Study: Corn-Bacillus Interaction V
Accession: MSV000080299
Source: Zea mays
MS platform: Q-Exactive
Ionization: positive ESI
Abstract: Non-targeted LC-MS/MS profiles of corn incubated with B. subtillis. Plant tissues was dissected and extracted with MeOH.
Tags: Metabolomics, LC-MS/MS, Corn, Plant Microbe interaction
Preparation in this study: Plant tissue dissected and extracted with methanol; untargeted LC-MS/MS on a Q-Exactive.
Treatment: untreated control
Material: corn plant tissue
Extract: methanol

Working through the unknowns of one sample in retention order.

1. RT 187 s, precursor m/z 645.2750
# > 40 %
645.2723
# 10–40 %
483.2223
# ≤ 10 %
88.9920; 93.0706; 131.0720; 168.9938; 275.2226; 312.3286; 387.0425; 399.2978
Ion C28H46NaO15+, likely [M+Na]+ of C28H46O15; structure open. Another ion of the same compound would help confirm this.
Fragment ions: 93.0706 C7H9+ | 275.2226 C15H31O4+ | 387.0425 C11H15O15+ | 645.2723 C28H46NaO15+ precursor

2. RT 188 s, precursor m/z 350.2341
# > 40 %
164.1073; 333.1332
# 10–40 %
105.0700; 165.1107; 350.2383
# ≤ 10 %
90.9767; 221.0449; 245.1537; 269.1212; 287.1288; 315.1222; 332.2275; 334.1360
Low-mass fragments fit 164.1073 C10H14NO+, 105.0700 C8H9+.

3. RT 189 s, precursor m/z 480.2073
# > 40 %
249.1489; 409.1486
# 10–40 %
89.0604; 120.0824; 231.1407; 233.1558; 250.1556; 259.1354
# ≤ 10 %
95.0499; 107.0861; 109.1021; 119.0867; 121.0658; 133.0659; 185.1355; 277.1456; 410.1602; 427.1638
Low-mass fragments fit 107.0861 C8H11+, 95.0499 C6H7O+, 89.0604 C4H9O2+.
